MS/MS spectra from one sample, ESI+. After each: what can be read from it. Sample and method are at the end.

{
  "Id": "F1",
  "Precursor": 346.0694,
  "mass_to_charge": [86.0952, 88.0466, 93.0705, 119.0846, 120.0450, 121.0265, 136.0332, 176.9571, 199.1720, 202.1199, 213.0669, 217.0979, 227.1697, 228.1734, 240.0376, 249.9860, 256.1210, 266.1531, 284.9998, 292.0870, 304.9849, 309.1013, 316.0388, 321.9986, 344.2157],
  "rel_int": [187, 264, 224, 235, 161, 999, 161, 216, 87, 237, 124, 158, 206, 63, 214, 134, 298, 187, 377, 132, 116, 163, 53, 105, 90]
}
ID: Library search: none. No confident formula. By mass alone: 93.0705 C7H9+, 86.0952 C5H12N+. Observed at 2.1 min.

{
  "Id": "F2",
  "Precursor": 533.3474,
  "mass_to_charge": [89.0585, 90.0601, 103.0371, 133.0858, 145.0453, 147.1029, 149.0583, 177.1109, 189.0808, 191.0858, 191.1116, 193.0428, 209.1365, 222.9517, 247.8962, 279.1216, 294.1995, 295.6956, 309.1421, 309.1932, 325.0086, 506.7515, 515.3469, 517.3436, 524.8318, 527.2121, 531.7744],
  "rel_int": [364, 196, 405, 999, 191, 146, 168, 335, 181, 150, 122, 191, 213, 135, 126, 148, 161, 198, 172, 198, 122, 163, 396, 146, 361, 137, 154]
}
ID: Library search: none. No confident formula. By mass alone: 103.0371 C4H7O3+, 89.0585 C4H9O2+. Observed at 3.5 min.

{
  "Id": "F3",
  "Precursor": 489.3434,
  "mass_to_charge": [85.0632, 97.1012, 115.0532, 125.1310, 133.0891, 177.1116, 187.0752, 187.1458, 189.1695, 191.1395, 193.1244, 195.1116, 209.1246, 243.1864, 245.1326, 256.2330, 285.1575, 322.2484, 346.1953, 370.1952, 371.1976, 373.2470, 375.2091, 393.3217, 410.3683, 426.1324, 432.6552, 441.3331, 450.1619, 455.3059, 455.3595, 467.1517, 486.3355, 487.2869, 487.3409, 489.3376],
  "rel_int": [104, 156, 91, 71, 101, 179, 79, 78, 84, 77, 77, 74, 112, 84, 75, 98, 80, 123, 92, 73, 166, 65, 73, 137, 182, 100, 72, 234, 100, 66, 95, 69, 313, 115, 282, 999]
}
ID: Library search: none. No confident formula. Neutral losses: H2S to 455.3595. By mass alone: 125.1310 C9H17+, 97.1012 C7H13+. Observed at 5.6 min.

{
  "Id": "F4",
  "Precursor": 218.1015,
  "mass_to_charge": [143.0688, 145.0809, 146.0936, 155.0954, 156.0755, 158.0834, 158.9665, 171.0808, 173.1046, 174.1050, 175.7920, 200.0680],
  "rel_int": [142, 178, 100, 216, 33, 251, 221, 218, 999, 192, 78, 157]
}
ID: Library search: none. Ranked ion formulas (unconfirmed): C9H16NO5+ (score 0.24, explains 48%). Neutral losses: C2H5NO2 to 143.0688. Observed at 1.8 min.

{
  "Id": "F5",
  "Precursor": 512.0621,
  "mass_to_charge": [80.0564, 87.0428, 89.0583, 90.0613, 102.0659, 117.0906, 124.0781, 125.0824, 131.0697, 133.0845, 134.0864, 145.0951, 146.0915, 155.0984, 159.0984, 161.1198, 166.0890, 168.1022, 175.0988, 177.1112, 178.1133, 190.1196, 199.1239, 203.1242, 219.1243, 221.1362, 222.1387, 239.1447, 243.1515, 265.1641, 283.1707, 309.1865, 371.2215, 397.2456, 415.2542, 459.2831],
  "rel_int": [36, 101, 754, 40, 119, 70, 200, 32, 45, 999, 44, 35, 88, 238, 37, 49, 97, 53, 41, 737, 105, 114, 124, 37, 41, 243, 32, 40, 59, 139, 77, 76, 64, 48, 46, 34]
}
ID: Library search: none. No confident formula. By mass alone: 89.0583 C4H9O2+, 87.0428 C4H7O2+. Observed at 4.0 min.

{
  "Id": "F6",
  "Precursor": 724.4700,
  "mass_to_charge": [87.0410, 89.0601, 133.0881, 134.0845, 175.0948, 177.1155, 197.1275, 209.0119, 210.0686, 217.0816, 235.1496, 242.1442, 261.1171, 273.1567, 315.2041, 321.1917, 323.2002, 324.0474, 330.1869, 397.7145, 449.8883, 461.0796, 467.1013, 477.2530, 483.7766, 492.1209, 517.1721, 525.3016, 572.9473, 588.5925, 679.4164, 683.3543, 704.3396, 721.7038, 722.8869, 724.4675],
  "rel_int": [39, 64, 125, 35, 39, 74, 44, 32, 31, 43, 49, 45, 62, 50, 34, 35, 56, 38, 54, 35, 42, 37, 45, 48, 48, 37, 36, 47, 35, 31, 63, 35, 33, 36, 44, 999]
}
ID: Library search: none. No confident formula. Neutral losses: C2H7N to 679.4164. By mass alone: 89.0601 C4H9O2+. Observed at 3.1 min.

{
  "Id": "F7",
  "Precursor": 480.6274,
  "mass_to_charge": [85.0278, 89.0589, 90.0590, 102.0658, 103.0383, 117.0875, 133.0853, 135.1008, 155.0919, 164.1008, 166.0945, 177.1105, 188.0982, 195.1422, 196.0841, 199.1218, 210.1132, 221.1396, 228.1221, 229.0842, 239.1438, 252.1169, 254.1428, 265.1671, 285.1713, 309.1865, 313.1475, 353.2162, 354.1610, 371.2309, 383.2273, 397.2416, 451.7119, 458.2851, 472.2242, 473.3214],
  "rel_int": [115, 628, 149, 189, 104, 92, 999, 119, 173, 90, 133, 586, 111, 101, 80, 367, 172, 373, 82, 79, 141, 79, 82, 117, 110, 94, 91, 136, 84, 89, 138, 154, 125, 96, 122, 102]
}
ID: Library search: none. No confident formula. By mass alone: 135.1008 C6H15O3+, 103.0383 C4H7O3+, 89.0589 C4H9O2+. Observed at 3.7 min.

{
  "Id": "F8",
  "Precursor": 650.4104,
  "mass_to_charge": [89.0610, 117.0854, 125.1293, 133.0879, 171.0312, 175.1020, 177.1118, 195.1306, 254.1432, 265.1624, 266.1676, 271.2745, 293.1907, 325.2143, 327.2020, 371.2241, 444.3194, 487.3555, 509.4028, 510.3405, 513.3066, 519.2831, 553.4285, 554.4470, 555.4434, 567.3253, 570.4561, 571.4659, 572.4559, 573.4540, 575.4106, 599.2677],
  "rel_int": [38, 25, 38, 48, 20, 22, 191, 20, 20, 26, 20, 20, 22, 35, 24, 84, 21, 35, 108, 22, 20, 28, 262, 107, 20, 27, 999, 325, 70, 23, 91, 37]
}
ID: Best ion formula, uncertain: C29H64NO12S+. This ion alone may not settle the call. Observed at 6.2 min.

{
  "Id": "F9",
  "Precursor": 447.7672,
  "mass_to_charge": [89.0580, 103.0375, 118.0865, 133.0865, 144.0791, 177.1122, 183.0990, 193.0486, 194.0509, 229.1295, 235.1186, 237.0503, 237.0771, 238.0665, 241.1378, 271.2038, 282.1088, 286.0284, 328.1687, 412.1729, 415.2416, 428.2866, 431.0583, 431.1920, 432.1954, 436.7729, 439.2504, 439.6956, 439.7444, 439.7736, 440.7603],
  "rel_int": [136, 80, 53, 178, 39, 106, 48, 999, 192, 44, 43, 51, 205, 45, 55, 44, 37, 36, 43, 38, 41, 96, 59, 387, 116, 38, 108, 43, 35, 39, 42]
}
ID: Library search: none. No confident formula. By mass alone: 118.0865 C5H12NO2+, 103.0375 C4H7O3+, 89.0580 C4H9O2+. Observed at 3.3 min.

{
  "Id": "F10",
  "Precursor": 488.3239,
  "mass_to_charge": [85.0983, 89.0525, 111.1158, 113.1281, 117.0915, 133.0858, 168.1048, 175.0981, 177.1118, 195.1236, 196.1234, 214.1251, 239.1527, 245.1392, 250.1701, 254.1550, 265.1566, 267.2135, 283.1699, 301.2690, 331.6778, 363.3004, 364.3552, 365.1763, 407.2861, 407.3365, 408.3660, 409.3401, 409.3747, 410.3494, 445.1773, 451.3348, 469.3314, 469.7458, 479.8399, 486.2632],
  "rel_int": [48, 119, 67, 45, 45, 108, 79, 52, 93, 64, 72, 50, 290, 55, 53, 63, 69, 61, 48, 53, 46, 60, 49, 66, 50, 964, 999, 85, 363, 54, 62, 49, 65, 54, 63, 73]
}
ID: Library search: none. No confident formula. Neutral losses: SO3 to 408.3660. By mass alone: 111.1158 C8H15+. Observed at 5.7 min.

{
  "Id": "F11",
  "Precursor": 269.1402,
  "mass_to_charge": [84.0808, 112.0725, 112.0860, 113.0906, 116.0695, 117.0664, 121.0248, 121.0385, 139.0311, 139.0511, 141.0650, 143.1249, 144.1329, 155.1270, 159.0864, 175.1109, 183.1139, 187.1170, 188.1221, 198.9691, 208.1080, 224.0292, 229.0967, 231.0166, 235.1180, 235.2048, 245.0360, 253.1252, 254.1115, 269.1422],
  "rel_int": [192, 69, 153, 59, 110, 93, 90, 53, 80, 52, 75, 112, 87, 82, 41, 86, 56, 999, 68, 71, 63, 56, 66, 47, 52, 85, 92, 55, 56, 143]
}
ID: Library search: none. No confident formula. By mass alone: 84.0808 C5H10N+. Observed at 1.6 min.

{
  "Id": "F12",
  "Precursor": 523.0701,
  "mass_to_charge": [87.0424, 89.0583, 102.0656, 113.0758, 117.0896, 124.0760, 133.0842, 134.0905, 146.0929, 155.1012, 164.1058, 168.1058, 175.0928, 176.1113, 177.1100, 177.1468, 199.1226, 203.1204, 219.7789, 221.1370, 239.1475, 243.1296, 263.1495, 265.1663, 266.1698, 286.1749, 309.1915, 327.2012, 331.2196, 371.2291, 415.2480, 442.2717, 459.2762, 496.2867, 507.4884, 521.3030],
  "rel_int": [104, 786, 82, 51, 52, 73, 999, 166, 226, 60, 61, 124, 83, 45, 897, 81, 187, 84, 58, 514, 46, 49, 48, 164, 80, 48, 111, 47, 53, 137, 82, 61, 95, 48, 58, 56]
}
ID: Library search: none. No confident formula. By mass alone: 89.0583 C4H9O2+, 87.0424 C4H7O2+. Observed at 4.0 min.

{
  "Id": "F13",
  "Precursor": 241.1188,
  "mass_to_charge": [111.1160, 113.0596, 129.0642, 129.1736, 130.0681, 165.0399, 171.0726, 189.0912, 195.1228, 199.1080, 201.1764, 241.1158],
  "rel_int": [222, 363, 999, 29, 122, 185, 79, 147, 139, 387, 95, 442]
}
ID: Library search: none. Ranked ion formulas (unconfirmed): C11H17N2O4+ (score 0.53, explains 70%). The first would be C11H16N2O4 as [M+H]+. Under C11H17N2O4+: main product ions: 199.1080 C9H15N2O3+, 129.0642 C5H9N2O2+, 113.0596 C6H9O2+, 111.1160 C8H15+. Neutral losses: C2H2O to 199.1080. Observed at 2.3 min.

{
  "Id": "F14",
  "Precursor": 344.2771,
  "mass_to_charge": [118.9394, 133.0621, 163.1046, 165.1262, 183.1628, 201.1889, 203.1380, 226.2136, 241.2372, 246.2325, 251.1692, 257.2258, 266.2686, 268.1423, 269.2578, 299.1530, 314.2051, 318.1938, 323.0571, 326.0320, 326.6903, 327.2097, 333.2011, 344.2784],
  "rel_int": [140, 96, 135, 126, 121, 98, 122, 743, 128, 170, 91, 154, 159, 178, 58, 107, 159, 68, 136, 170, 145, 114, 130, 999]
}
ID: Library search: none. Ranked ion formulas (unconfirmed): C19H38NO4+ (score 0.14, explains 35%). Observed at 5.0 min.

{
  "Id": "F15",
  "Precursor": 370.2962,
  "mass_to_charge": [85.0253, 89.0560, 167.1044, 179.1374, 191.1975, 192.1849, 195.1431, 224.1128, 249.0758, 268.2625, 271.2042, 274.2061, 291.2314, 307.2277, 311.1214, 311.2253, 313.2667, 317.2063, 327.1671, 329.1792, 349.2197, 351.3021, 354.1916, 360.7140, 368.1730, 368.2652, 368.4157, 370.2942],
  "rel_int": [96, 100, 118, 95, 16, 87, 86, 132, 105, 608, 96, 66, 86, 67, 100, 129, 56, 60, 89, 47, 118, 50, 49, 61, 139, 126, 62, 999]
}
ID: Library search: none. Ranked ion formulas (unconfirmed): C21H40NO4+ (score 0.11, explains 29%). Neutral losses: C3H9N to 311.2253. Observed at 5.3 min.

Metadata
Source: Homo sapiens
Mass spectrometer: maXis
Preparation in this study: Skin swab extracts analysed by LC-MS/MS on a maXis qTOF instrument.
Sample metadata: material: skin swab extract
Project: skin swabs
